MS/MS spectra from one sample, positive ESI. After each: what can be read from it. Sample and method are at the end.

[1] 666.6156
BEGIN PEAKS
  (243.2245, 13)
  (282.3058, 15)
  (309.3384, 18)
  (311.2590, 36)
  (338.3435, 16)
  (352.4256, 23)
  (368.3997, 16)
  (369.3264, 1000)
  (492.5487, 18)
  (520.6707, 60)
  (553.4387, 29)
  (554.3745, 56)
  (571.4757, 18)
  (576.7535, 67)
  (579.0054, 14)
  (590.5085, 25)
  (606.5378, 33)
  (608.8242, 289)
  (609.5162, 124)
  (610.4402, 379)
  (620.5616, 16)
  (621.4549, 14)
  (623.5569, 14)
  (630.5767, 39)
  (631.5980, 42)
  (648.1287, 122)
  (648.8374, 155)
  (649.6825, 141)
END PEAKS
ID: Best ion formula, uncertain: C45H80NO2+. This scan alone may not settle the call. RT = 4365 s

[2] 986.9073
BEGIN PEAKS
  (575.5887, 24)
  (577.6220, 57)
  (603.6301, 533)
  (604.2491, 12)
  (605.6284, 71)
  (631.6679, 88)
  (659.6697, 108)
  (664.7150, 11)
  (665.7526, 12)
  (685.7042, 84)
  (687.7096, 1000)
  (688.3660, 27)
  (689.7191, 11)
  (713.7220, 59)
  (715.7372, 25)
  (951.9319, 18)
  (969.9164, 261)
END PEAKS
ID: The ion is C63H120NO6+. This scan alone may not settle the call. RT = 4390 s

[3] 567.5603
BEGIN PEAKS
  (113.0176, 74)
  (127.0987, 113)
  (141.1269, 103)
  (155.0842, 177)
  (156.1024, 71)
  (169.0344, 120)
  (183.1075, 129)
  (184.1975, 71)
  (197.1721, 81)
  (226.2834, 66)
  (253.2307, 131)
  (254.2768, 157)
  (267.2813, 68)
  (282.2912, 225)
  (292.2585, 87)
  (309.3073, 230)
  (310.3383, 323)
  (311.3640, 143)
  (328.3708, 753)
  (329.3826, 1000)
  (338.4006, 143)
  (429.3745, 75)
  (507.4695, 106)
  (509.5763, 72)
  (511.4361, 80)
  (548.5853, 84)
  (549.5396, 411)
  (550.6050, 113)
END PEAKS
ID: Best ion formula, uncertain: C39H71N2+. This scan alone may not settle the call. RT = 4392 s

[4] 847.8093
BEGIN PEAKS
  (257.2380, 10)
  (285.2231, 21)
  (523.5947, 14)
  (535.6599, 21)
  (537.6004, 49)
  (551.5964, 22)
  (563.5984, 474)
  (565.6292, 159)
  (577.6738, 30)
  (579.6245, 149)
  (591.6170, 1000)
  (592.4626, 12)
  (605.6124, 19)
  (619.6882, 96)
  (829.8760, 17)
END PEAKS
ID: Best ion formula, uncertain: C55H107O5+. This scan alone may not settle the call. Much of the strong signal is not assigned to this ion. RT = 4386 s

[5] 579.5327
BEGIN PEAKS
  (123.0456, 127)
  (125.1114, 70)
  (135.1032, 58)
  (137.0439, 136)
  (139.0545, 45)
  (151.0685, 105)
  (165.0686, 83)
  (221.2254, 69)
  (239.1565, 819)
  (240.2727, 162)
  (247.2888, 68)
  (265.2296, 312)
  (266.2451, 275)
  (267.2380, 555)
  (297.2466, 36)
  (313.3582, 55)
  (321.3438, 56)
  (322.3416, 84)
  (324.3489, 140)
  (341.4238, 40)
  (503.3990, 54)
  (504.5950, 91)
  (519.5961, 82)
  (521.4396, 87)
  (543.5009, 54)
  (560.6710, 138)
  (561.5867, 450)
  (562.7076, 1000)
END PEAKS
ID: The ion is C37H71O4+. This scan alone may not settle the call. RT = 4379 s

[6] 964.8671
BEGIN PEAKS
  (293.2440, 11)
  (311.2667, 32)
  (322.3808, 11)
  (597.6359, 21)
  (609.7021, 16)
  (619.7132, 1000) C44H91+
  (623.5966, 11)
  (625.6606, 119)
  (637.6816, 26)
  (649.6519, 20)
  (651.6514, 50)
  (653.6848, 18)
  (665.6946, 69) C48H89+
  (679.7154, 67)
  (680.7431, 10)
  (681.7047, 40)
  (682.6849, 13)
  (691.6973, 33)
  (707.7117, 61)
  (947.9413, 394)
END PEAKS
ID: Best ion formula, uncertain: C63H114NO5+. RT = 4369 s

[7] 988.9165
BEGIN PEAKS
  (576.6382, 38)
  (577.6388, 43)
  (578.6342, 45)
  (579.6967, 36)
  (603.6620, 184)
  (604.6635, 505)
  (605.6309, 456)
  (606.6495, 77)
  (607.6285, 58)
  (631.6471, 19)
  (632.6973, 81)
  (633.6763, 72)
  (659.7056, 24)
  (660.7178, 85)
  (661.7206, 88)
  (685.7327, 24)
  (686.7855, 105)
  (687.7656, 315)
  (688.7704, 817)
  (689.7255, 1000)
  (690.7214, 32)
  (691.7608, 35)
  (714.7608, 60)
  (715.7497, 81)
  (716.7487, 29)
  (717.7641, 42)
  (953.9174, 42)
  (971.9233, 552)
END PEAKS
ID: Best ion formula, uncertain: C63H120NO6+. What was isolated is the M+2 isotope of that ion. RT = 4394 s

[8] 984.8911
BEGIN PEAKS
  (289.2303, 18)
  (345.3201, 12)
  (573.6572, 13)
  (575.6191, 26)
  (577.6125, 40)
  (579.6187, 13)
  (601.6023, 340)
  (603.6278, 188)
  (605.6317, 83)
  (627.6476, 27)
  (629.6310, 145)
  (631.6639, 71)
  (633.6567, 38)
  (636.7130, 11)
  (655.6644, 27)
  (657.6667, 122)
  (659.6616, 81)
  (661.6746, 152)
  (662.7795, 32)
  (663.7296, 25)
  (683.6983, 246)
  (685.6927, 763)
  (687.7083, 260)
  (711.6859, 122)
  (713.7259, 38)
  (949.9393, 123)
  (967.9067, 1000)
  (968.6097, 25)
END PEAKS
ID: Best ion formula, uncertain: C63H118NO6+. This scan alone may not settle the call. RT = 4367 s

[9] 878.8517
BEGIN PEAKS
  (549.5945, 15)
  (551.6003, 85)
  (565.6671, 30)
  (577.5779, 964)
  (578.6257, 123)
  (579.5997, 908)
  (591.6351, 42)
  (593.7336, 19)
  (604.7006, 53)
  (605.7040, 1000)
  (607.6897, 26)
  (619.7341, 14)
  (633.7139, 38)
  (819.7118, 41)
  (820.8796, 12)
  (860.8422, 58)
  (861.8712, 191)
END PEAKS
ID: Best ion formula, uncertain: C56H112NO5+. RT = 4403 s

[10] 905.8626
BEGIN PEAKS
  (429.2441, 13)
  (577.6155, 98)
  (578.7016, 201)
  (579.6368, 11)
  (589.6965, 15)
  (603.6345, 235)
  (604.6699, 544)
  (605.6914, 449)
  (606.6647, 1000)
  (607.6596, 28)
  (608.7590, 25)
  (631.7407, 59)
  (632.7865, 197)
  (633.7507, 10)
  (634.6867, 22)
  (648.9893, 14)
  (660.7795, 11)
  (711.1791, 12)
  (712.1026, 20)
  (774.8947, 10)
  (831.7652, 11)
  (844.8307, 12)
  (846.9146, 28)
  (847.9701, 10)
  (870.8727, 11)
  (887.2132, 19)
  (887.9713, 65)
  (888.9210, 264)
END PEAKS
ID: Best ion formula, uncertain: C57H113N2O5+. This scan alone may not settle the call. RT = 4386 s

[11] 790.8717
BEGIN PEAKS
  (506.5674, 6) C35H72N+
  (520.5831, 7) C36H74N+
  (534.5983, 105) C37H76N+
  (535.6019, 37)
  (538.5934, 9) C36H76NO+
  (562.6303, 9) C39H80N+
  (772.8657, 34) C54H110N+ (H2O lost)
  (773.8699, 20)
  (790.8750, 1000) C54H112NO+ precursor
END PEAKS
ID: Tentatively N,N-dioctadecyloctadecan-1-amine oxide, CCCCCCCCCCCCCCCCCC[N+]([O-])(CCCCCCCCCCCCCCCCCC)CCCCCCCCCCCCCCCCCC or a related isomer (C54H111NO, [M+H]+). RT = 4363 s.
Chance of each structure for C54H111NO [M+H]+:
N,N-dioctadecyloctadecan-1-amine oxide, CCCCCCCCCCCCCCCCCC[N+]([O-])(CCCCCCCCCCCCCCCCCC)CCCCCCCCCCCCCCCCCC (0.60)
something else (0.40)

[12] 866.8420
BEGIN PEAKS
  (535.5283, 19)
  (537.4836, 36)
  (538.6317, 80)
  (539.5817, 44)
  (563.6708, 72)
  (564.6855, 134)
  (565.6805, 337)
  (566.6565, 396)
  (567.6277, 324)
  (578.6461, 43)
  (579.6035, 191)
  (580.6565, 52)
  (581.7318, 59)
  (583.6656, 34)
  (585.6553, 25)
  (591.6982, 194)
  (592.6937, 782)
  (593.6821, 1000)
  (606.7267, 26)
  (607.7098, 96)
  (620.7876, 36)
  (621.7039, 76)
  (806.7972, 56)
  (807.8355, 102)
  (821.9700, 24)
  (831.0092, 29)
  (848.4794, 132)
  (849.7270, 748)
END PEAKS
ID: Best ion formula, uncertain: C55H110NO5+. What was isolated is the M+2 isotope of that ion. RT = 4381 s

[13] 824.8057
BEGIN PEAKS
  (184.0237, 10)
  (518.8292, 10)
  (523.5178, 140)
  (524.5591, 25)
  (525.6414, 35)
  (537.6702, 98)
  (538.5351, 11)
  (550.7424, 50)
  (551.5983, 1000)
  (552.6177, 40)
  (553.5989, 23)
  (565.6608, 79)
  (578.0402, 13)
  (578.7402, 30)
  (579.6859, 204)
  (631.3892, 12)
  (683.8223, 16)
  (748.7462, 14)
  (764.7935, 24)
  (765.7343, 62) C49H97O5+ (C3H9N lost)
  (766.9250, 67)
  (767.7753, 12)
  (783.0923, 14)
  (788.6635, 16)
  (806.9266, 105)
  (807.9040, 48)
  (808.8882, 12)
END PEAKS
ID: Best ion formula, uncertain: C52H106NO5+. This scan alone may not settle the call. RT = 4372 s

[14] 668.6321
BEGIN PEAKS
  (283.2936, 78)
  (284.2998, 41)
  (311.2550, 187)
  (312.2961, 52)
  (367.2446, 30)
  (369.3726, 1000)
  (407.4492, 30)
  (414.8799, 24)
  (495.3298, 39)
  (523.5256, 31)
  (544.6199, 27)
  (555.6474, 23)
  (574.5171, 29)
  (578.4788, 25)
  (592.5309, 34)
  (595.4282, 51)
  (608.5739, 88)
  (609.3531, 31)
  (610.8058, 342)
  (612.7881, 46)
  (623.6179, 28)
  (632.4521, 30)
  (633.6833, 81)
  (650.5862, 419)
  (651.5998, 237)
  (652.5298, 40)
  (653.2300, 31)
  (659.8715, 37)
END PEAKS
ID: Best ion formula, uncertain: C45H82NO2+. RT = 4398 s

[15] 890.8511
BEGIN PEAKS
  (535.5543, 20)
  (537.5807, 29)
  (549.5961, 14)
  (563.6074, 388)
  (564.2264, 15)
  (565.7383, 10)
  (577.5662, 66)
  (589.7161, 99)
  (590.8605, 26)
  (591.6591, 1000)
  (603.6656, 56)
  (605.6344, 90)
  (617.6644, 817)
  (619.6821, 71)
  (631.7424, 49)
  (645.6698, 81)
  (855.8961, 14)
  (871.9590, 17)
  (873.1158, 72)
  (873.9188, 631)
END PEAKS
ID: Best ion formula, uncertain: C57H112NO5+. Much of the strong signal is not assigned to this ion. RT = 4381 s

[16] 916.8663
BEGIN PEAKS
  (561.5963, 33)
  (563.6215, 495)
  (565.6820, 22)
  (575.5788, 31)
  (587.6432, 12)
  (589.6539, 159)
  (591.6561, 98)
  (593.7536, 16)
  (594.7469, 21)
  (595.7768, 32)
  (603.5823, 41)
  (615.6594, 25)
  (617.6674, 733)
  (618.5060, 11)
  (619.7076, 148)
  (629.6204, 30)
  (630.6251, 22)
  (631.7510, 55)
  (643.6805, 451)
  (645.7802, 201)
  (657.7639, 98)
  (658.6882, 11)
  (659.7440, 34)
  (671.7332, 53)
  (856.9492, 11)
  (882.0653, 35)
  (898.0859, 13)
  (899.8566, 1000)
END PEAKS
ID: Best ion formula, uncertain: C59H114NO5+. This scan alone may not settle the call. RT = 4388 s

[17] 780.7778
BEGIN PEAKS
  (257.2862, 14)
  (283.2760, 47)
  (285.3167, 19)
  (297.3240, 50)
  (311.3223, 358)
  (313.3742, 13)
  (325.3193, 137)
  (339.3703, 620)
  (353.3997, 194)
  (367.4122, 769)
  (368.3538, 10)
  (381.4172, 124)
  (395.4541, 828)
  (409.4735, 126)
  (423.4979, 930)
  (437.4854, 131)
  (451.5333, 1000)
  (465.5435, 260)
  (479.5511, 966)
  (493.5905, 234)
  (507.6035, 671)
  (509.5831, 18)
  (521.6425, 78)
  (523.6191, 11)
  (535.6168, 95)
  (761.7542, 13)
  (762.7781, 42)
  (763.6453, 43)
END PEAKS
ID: Best ion formula, uncertain: C50H102NO4+. This scan alone may not settle the call. Much of the strong signal is not assigned to this ion. RT = 4395 s

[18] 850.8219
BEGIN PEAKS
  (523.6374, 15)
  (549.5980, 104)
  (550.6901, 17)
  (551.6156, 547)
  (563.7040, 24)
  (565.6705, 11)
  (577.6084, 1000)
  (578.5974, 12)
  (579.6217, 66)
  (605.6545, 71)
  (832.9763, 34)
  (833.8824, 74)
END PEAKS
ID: Best ion formula, uncertain: C54H108NO5+. This scan alone may not settle the call. RT = 4364 s

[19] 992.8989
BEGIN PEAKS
  (311.3149, 33)
  (598.6386, 19)
  (609.6590, 15)
  (623.7000, 55)
  (624.7698, 50)
  (625.6393, 183)
  (626.7149, 81)
  (647.7446, 1000) C46H95+
  (651.7512, 28)
  (652.8539, 20)
  (653.7574, 35)
  (682.7908, 14)
  (688.8456, 16)
  (691.8681, 15)
  (693.7797, 28)
  (707.7873, 32)
  (708.7704, 51)
  (709.8190, 113)
  (710.7119, 187)
  (711.6659, 55) C48H87O3+
  (712.7668, 50)
  (719.7659, 79) C49H99O2+
  (735.7478, 92)
  (736.7696, 26)
  (738.8965, 15)
  (957.5716, 26)
  (974.9780, 83)
  (976.0660, 337)
END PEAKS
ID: Best ion formula, uncertain: C65H118NO5+. RT = 4401 s

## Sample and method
Organism: Homo sapiens
Acquired on: LTQ Orbitrap Velos
Preparation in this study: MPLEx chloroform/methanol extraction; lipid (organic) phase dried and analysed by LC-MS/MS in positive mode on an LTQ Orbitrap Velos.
Material: Calu-3 2B4 cells
Treatment: MERS-CoV expressing RFP infection
Method: lipidomics, positive mode
Time: 24 hours
Dataset: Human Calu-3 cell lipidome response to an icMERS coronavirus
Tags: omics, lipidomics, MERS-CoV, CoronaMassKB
